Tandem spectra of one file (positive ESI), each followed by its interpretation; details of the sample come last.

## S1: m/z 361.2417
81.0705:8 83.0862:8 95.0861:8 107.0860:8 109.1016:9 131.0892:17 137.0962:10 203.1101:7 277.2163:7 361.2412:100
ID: By mass alone: 109.1016 C8H13+, 107.0860 C8H11+, 95.0861 C7H11+, 83.0862 C6H11+, 81.0705 C6H9+. Formula candidates: C19H37O4S+ (100% of fragment height). Retention time: 5.7 min.

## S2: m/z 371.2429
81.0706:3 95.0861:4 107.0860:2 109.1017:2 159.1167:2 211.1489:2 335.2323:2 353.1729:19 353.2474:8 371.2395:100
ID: Ion formula probably C18H36NaO6+. Another ion of the same compound would help confirm this. Retention time: 5.8 min.

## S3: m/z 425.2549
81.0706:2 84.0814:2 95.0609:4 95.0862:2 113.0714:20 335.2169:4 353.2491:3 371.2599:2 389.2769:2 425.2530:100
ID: By mass alone: 113.0714 C5H9N2O+, 95.0862 C7H11+, 95.0609 C5H7N2+, 84.0814 C5H10N+, 81.0706 C6H9+. Retention time: 6.0 min.

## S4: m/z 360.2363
86.0970:42[C5H12N+] 116.1073:45[C6H14NO+] 132.1021:50[C6H14NO2+] 182.1541:18[C11H20NO+] 184.1333:65[C10H18NO2+] 226.1438:39[C12H20NO3+] 262.1649:22[C12H24NO5+ (loss of C6H10O)] 282.2062:27[C16H28NO3+ (loss of C2H6O3)] 324.2169:100[C18H30NO4+ (loss of 2 H2O)] 342.2266:76[C18H32NO5+ (loss of H2O)]
ID: Ion formula probably C18H34NO6+. This scan alone may not settle the call. Confidence 0.62. Retention time: 5.8 min.

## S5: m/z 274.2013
99.0446:38[C5H7O2+] 105.0704:87[C8H9+] 107.0860:84[C8H11+] 122.0274:53 132.0116:84 135.0806:99[C9H11O+] 153.0912:100 228.1050:41 229.1436:88[C12H21O4+ (loss of C2H7N)] 230.1544:36
ID: Ion formula probably C14H28NO4+. This scan alone may not settle the call. Confidence 0.79. Retention time: 5.8 min.

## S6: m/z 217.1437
81.0706:15[C6H9+] 93.0705:18[C7H9+] 95.0861:17[C7H11+] 97.0654:27[C6H9O+] 107.0860:24[C8H11+] 111.1173:11[C8H15+] 135.1171:100[C10H15+ (loss of CH6O4)] 153.1275:64[C10H17O+ (loss of CH2O2 + H2O)] 163.1118:11[C11H15O+ (loss of 3 H2O)] 217.1436:57[precursor]
ID: Likely Undecanedioic acid, O=C(O)CCCCCCCCCC(=O)O (C11H20O4, [M+H]+). Class: Fatty Acyls. Confidence 0.76. Retention time: 6.0 min.
Chance of each structure for C11H20O4 [M+H]+: Undecanedioic acid, O=C(O)CCCCCCCCCC(=O)O (0.76); something else (0.24)

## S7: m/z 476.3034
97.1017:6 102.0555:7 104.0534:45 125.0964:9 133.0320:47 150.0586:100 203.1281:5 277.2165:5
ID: Formula candidates: C24H46NO6S+ (97% of fragment height). Assuming C24H46NO6S+: peaks explained: 277.2165 C18H29O2+, 203.1281 C10H19O4+, 150.0586 C5H12NO2S+, 133.0320 C5H9O2S+, 125.0964 C8H13O+, 104.0534 C4H10NS+, 102.0555 C4H8NO2+, 97.1017 C7H13+. Retention time: 5.9 min.

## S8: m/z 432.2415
102.0554:21[C4H8NO2+] 118.0865:100[C5H12NO2+] 120.0658:68[C4H10NO3+] 125.0963:17[C8H13O+] 158.0271:32[C6H8NO2S+] 228.1052:79[C11H18NO2S+] 246.1158:38[C11H20NO3S+] 300.1263:38[C14H22NO4S+] 414.2311:30[C21H36NO5S+ (loss of H2O)] 432.2409:35[precursor]
ID: Ion formula probably C21H38NO6S+. This scan alone may not settle the call. Confidence 0.72. Retention time: 5.8 min.

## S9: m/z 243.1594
81.0705:13[C6H9+] 105.0703:10[C8H9+] 119.0858:10[C9H11+] 123.1171:12[C9H15+] 147.1169:68[C11H15+ (loss of C2H8O4)] 157.1013:12[C12H13+ (loss of CH10O4)] 165.1275:33[C11H17O+ (loss of C2H6O3)] 175.1118:20[C12H15O+ (loss of CH8O3)] 193.1224:16[C12H17O2+ (loss of CH6O2)] 229.1435:100[C12H21O4+ (loss of CH2)]
ID: Tentatively the lipid FA 12:2;O2 methyl ester (C13H22O4, [M+H]+). Confidence 0.55. Retention time: 5.9 min.

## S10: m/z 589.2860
205.1339:20[C12H17N2O+] 211.1079:30[C10H15N2O3+] 239.0650:38 239.1016:76 249.1600:52[C14H21N2O2+] 255.1341:25[C12H19N2O4+] 267.0977:48[C12H15N2O5+] 283.1289:49[C13H19N2O5+] 396.2133:100[C19H30N3O6+] 561.2942:26[C28H41N4O8+ (loss of CO)]
ID: Ion formula probably C29H41N4O9+. Confidence 0.50. Retention time: 5.7 min.

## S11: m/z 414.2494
102.0918:12[C5H12NO+] 170.1177:26[C9H16NO2+] 184.1335:28[C10H18NO2+] 226.1440:24[C12H20NO3+] 227.1279:11[C12H19O4+] 336.2171:15[C19H30NO4+ (loss of C2H6O3)] 354.2274:17[C19H32NO5+ (loss of C2H4O2)] 378.2281:30[C21H32NO5+ (loss of 2 H2O)] 396.2387:100[C21H34NO6+ (loss of H2O)] 414.2496:86[precursor]
ID: Ion C21H36NO7+, likely [M+H]+ of C21H35NO7; structure open. This scan alone may not settle the call. Confidence 0.77. Retention time: 6.0 min.

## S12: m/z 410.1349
173.1174:9 190.1438:5 263.0815:100[C16H11N2O2+] 277.2162:13 281.0920:50[C16H13N2O3+] 295.2268:9 309.0869:82[C17H13N2O4+] 392.1243:22[C21H18N3O5+ (loss of H2O)] 410.1349:38[precursor]
ID: Ion C21H20N3O6+, likely [M+H]+ of C21H19N3O6; structure open. Confidence 0.77. Retention time: 5.9 min.
Chance of each structure for C21H19N3O6 [M+H]+: CC(O)C(NC(=O)c1cc2c([nH]c3ccccc32)c(-c2ccc(CO)o2)n1)C(=O)O (in silico) (0.15); something else (0.85)

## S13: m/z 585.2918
86.0971:12[C5H12N+] 116.0710:28[C5H10NO2+] 120.0811:21[C8H10N+] 154.0863:13[C8H12NO2+] 182.0814:42[C9H12NO3+] 210.0763:17[C10H12NO4+] 263.1393:9[C14H19N2O3+] 295.1653:100[C15H23N2O4+] 323.1603:91[C16H23N2O5+] 442.2340:21[C24H32N3O5+]
ID: Ion C30H41N4O8+, likely [M+H]+ of C30H40N4O8; structure open. Confidence 0.76. Retention time: 6.0 min.

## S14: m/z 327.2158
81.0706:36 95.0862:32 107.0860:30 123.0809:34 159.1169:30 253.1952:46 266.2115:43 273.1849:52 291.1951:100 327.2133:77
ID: Neutral losses: 2 H2O to 291.1951, 3 H2O to 273.1849. By mass alone: 159.1169 C12H15+, 123.0809 C8H11O+, 107.0860 C8H11+, 95.0862 C7H11+, 81.0706 C6H9+. Retention time: 5.7 min.

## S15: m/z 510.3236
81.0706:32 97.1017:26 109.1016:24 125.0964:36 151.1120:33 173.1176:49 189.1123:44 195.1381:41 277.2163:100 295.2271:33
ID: By mass alone: 173.1176 C9H17O3+, 151.1120 C10H15O+, 125.0964 C8H13O+, 109.1016 C8H13+, 97.1017 C7H13+, 81.0706 C6H9+. Formula candidates: C31H44NO5+ (100% of fragment height). Retention time: 5.8 min.

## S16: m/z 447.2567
331.2094:2[C15H32NaO6+] 389.2513:19[C18H38NaO7+ (loss of C2H2O2)] 406.2954:13 447.2566:100[precursor]
ID: Ion formula probably C20H40NaO9+. Another ion of the same compound would help confirm this. Confidence 0.70. Retention time: 5.7 min.

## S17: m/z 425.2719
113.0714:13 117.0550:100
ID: By mass alone: 117.0550 C5H9O3+, 113.0714 C5H9N2O+. Formula candidates: C16H37N6O7+ (91% of fragment height). Retention time: 5.7 min.

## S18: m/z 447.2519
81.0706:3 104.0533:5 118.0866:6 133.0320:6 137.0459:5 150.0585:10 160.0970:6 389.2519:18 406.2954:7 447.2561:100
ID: By mass alone: 118.0866 C5H12NO2+, 81.0706 C6H9+. Retention time: 5.8 min.

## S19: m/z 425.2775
95.0610:6 113.0714:30 117.0550:100[C5H9O3+]
ID: Ion C20H41O9+, likely [M+H]+ of C20H40O9; structure open. Confidence 0.71. Retention time: 5.7 min.

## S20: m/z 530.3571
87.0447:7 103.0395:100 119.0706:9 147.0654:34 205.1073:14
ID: By mass alone: 119.0706 C5H11O3+, 103.0395 C4H7O3+, 87.0447 C4H7O2+. Formula candidates: C26H54NNaO6P+ (100% of fragment height). Retention time: 5.9 min.

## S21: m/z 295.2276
81.0705:27[C6H9+] 93.0704:26[C7H9+] 95.0860:25[C7H11+] 97.1017:23[C7H13+] 99.0809:34[C6H11O+] 125.0963:26[C8H13O+] 149.0711:100 151.1118:37[C10H15O+] 263.1391:100 277.2162:68[C18H29O2+ (loss of H2O)]
ID: The ion is C18H31O3+. Confidence 0.99. Retention time: 5.9 min.

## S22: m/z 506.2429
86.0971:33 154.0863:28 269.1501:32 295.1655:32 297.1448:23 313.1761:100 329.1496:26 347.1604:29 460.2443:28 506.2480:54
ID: By mass alone: 86.0971 C5H12N+. Possible markers: 86.0971 (leucine or isoleucine immonium). Retention time: 5.8 min.

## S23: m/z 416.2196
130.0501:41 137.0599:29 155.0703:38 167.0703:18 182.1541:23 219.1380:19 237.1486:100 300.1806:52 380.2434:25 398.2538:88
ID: Neutral losses: HCl to 380.2434. By mass alone: 130.0501 C5H8NO3+. Retention time: 5.7 min.

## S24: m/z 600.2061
137.0600:24[C8H9O2+] 311.0912:16[C18H15O5+] 323.0915:14[C19H15O5+] 329.1017:15[C18H17O6+] 339.1236:16[C20H19O5+] 383.1131:35[C21H19O7+] 503.1706:100[C29H27O8+ (loss of CH7NO4)] 529.1500:23[C30H25O9+ (loss of H9NO3)] 547.1616:32[C30H27O10+ (loss of 2 H2O + NH3)] 565.1703:25[C30H29O11+ (loss of H2O + NH3)]
ID: Ion formula probably C30H34NO12+. This scan alone may not settle the call. Confidence 0.52. Retention time: 5.8 min.

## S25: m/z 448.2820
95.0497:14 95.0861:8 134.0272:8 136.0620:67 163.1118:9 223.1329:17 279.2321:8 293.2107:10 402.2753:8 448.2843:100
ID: By mass alone: 136.0620 C5H6N5+, 95.0861 C7H11+, 95.0497 C6H7O+. Possible markers: 136.0620 (protonated adenine). Retention time: 5.9 min.

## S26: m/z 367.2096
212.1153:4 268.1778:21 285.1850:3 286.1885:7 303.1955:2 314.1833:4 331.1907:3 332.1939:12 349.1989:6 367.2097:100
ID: Neutral losses: H2O to 349.1989. Retention time: 5.8 min.

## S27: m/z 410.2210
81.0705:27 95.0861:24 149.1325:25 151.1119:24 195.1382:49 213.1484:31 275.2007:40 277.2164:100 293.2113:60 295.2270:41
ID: By mass alone: 149.1325 C11H17+, 95.0861 C7H11+, 81.0705 C6H9+. Formula candidates: C21H33ClN3O3+ (96% of fragment height). Retention time: 5.8 min.

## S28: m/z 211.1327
81.0705:51[C6H9+] 91.0547:27[C7H7+] 105.0702:35[C8H9+] 119.0858:38[C9H11+ (loss of C3H8O3)] 121.1014:23[C9H13+ (loss of C3H6O3)] 123.1170:31[C9H15+ (loss of C3H4O3)] 147.1168:100[C11H15+ (loss of CH2O2 + H2O)] 157.1012:31[C12H13+ (loss of 3 H2O)] 165.1274:24[C11H17O+ (loss of CH2O2)] 175.1117:27[C12H15O+ (loss of 2 H2O)]
ID: Tentatively the lipid FA 12:2;O2 (C12H20O4, [M+H-H2O]+). Confidence 0.50. Retention time: 5.8 min.

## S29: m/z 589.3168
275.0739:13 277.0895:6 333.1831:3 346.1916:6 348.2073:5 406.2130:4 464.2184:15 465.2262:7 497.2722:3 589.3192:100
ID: No annotation. Retention time: 5.8 min.

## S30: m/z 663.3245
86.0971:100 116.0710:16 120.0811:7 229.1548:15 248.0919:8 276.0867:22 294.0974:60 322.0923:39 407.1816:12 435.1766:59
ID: By mass alone: 120.0811 C8H10N+, 116.0710 C5H10NO2+, 86.0971 C5H12N+. Possible markers: 86.0971 (leucine or isoleucine immonium). Retention time: 6.0 min.

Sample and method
Organism or sample type: Mus musculus
Mass spectrometer: Q Exactive
Preparation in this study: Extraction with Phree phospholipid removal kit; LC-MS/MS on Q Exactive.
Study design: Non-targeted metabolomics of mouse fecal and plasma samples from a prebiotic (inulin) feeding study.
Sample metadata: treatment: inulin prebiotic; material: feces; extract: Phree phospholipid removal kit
Dataset: Plasma and Fecal Samples
Keywords: metabolomics, plasma
MassIVE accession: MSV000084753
